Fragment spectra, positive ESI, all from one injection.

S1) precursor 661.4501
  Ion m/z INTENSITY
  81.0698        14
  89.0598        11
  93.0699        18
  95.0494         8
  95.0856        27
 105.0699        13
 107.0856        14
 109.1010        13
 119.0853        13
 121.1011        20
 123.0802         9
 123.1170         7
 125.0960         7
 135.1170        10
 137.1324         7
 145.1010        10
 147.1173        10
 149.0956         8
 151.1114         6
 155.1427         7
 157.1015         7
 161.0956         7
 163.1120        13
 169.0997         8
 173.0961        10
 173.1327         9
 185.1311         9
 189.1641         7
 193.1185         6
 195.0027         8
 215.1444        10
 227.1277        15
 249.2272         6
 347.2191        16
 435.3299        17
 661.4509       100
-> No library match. Formula: undetermined. Low-mass fragments fit 173.1327 C13H17+, 163.1120 C11H15O+, 157.1015 C12H13+, 155.1427 C10H19O+, 151.1114 C10H15O+, 147.1173 C11H15+, 145.1010 C11H13+, 137.1324 C10H17+, 135.1170 C10H15+, 123.1170 C9H15+, 119.0853 C9H11+, 109.1010 C8H13+, 107.0856 C8H11+, 105.0699 C8H9+, 95.0856 C7H11+, 95.0494 C6H7O+, 93.0699 C7H9+, 89.0598 C4H9O2+, 81.0698 C6H9+. Commonly read as 89.0598 (polyethylene glycol unit), though other structures fit. RT 7.2 min.

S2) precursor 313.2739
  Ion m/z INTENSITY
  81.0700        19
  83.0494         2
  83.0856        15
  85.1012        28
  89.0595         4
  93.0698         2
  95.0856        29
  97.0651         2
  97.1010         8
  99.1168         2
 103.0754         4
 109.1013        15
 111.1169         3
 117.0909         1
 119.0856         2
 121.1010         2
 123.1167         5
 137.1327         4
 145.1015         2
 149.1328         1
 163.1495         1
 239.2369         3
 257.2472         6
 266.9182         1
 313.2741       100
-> Likely the lipid MG 16:0 (C19H38O4, [M+H-H2O]+). Confidence 0.77. RT 7.2 min.
Peak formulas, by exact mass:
81.0700 = C6H9+
83.0494 = C5H7O+
83.0856 = C6H11+
85.1012 = C6H13+
93.0698 = C7H9+
95.0856 = C7H11+
97.0651 = C6H9O+
97.1010 = C7H13+
99.1168 = C7H15+
103.0754 = C5H11O2+
109.1013 = C8H13+
111.1169 = C8H15+
117.0909 = C6H13O2+
119.0856 = C9H11+
123.1167 = C9H15+
137.1327 = C10H17+
145.1015 = C11H13+
149.1328 = C11H17+
239.2369 = C16H31O+ (loss of C3H6O2)
257.2472 = C16H33O2+ (loss of C3H4O)
313.2741 = precursor

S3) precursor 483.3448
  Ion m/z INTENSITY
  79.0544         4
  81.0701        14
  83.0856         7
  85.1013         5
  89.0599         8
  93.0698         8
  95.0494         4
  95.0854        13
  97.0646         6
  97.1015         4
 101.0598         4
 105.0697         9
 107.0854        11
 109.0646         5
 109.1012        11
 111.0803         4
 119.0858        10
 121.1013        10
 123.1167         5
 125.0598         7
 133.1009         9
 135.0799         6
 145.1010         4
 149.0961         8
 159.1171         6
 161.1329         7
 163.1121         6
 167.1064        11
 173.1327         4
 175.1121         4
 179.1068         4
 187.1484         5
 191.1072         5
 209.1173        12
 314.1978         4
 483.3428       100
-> C29H48NaO4+; most likely C29H48O4 as [M+Na]+. No structure assigned. Another ion of the same compound would help confirm this. Confidence 0.72. RT 7.2 min.
Peak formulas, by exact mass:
79.0544 = C6H7+
81.0701 = C6H9+
83.0856 = C6H11+
85.1013 = C6H13+
93.0698 = C7H9+
95.0494 = C6H7O+
95.0854 = C7H11+
97.0646 = C6H9O+
97.1015 = C7H13+
101.0598 = C5H9O2+
105.0697 = C8H9+
107.0854 = C8H11+
109.0646 = C7H9O+
109.1012 = C8H13+
111.0803 = C7H11O+
119.0858 = C9H11+
123.1167 = C9H15+
125.0598 = C7H9O2+
145.1010 = C11H13+
149.0961 = C10H13O+
159.1171 = C12H15+
161.1329 = C12H17+
163.1121 = C11H15O+
167.1064 = C10H15O2+
173.1327 = C13H17+
175.1121 = C12H15O+
179.1068 = C11H15O2+
187.1484 = C14H19+
191.1072 = C12H15O2+
209.1173 = C12H17O3+
483.3428 = precursor

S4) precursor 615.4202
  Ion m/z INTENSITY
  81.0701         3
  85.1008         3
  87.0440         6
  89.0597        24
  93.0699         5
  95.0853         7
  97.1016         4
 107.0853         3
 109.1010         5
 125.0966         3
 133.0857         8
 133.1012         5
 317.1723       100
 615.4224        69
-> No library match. Formula: undetermined. Low-mass fragments fit 95.0853 C7H11+, 89.0597 C4H9O2+, 87.0440 C4H7O2+. Commonly read as 89.0597 (polyethylene glycol unit), though other structures fit. RT 7.5 min.

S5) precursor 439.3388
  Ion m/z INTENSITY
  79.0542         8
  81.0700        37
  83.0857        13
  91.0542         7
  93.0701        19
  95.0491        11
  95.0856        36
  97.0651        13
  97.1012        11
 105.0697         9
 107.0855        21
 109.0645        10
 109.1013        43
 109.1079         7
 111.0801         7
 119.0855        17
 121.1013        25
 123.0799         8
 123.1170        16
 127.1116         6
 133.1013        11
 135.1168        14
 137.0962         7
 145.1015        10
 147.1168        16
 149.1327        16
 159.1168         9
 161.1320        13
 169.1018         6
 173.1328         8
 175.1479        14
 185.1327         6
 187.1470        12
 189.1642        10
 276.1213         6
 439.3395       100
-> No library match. Ranked ion formulas (unconfirmed): C30H47S+, score 0.18. Low-mass fragments fit 173.1328 C13H17+, 169.1018 C13H13+, 161.1320 C12H17+, 159.1168 C12H15+, 149.1327 C11H17+, 147.1168 C11H15+, 145.1015 C11H13+, 137.0962 C9H13O+, 135.1168 C10H15+, 127.1116 C8H15O+, 123.1170 C9H15+, 119.0855 C9H11+, 111.0801 C7H11O+, 109.1013 C8H13+, 109.0645 C7H9O+, 107.0855 C8H11+, 105.0697 C8H9+, 97.1012 C7H13+, 97.0651 C6H9O+, 95.0856 C7H11+, 95.0491 C6H7O+, 93.0701 C7H9+, 91.0542 C7H7+, 83.0857 C6H11+, 81.0700 C6H9+, 79.0542 C6H7+. Commonly read as 91.0542 (benzyl or tropylium), though other structures fit. RT 7.7 min.

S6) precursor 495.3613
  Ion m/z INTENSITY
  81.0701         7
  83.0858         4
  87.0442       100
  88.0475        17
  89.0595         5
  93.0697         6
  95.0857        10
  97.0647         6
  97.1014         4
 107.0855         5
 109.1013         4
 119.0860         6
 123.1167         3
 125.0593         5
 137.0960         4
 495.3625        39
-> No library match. Formula: undetermined. Low-mass fragments fit 125.0593 C7H9O2+, 119.0860 C9H11+, 97.0647 C6H9O+, 95.0857 C7H11+, 93.0697 C7H9+, 87.0442 C4H7O2+, 81.0701 C6H9+. RT 7.8 min.

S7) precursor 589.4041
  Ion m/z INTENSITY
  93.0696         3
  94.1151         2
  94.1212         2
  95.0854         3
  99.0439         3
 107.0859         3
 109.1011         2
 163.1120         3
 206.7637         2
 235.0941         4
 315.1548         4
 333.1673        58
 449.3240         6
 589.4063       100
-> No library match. Formula: undetermined. Low-mass fragments fit 163.1120 C11H15O+, 107.0859 C8H11+, 99.0439 C5H7O2+, 93.0696 C7H9+. RT 8.1 min.

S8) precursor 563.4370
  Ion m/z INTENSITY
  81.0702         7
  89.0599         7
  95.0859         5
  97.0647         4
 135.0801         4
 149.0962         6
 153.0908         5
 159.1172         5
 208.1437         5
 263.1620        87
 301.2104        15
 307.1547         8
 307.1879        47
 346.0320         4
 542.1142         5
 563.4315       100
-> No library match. Formula: undetermined. Low-mass fragments fit 159.1172 C12H15+, 149.0962 C10H13O+, 95.0859 C7H11+, 89.0599 C4H9O2+, 81.0702 C6H9+. RT 8.1 min.

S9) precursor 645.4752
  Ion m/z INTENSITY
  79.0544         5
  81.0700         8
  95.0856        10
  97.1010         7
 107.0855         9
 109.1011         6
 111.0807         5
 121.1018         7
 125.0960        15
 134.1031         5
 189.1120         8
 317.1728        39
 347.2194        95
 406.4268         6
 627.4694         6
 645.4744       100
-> Ion formula probably C36H67O9+. The selected precursor is its M+2 isotope peak. RT 8.2 min.

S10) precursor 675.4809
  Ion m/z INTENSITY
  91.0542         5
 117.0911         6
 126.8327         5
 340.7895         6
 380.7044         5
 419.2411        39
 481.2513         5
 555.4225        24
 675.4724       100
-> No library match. Ranked ion formulas (unconfirmed): C38H68NaO8+, score 0.50. Top candidate: [M+Na]+ of C38H68O8. If C38H68NaO8+: fragment formulas: 555.4225 C30H60NaO7+, 419.2411 C22H36NaO6+, 117.0911 C6H13O2+, 91.0542 C7H7+. RT 8.2 min.

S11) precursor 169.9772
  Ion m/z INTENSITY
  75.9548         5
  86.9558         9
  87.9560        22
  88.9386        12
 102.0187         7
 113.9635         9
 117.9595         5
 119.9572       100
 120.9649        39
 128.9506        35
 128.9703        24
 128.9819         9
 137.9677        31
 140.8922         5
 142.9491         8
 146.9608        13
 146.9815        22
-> Likely inorganic or metal-containing ion. Confidence 0.80. RT 9.7 min.

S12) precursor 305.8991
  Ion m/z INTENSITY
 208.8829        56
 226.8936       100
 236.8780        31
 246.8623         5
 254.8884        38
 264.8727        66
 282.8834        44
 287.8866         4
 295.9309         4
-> Likely inorganic or metal-containing ion. Confidence 0.80. RT 9.7 min.

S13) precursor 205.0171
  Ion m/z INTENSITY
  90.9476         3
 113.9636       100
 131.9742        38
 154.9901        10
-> Likely inorganic or metal-containing ion. Confidence 0.80. RT 9.7 min.

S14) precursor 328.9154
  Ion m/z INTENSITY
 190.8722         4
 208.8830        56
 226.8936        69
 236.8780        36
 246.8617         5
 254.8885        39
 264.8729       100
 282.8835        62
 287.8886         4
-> Likely inorganic or metal-containing ion. Confidence 0.80. RT 9.7 min.

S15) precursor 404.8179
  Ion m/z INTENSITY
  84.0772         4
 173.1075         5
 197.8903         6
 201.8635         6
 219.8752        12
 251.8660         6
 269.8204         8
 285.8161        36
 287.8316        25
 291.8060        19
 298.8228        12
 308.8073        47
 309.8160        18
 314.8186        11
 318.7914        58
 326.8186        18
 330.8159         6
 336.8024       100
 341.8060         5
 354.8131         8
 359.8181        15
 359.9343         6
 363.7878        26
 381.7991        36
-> Likely inorganic or metal-containing ion. Confidence 0.80. RT 9.8 min.

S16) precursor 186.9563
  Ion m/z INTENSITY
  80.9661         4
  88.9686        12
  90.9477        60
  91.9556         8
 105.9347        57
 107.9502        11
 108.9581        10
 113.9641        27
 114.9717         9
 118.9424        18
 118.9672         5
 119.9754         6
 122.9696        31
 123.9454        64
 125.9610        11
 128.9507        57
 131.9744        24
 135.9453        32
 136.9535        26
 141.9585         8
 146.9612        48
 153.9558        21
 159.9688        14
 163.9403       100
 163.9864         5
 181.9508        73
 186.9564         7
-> Likely inorganic or metal-containing ion. Confidence 0.80. RT 9.9 min.

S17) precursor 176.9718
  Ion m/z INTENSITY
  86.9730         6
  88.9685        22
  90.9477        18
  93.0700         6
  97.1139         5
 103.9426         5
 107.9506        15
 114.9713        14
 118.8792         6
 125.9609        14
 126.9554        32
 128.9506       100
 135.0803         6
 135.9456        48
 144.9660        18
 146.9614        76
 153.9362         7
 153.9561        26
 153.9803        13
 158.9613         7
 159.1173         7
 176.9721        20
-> Likely inorganic or metal-containing ion. Confidence 0.80. RT 9.9 min.

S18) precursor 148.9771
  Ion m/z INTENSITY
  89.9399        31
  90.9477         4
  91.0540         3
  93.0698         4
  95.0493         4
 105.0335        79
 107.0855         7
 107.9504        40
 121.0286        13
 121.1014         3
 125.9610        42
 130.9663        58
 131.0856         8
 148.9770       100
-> Probably not a sample metabolite as such: iron adduct ion, FeC2H7NO3+. Confidence 0.97. RT 10.0 min.

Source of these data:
Source given for the study: Homo sapiens
MS platform: Q Exactive
This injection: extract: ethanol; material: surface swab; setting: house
Study: Homechem LCMS data
Tags: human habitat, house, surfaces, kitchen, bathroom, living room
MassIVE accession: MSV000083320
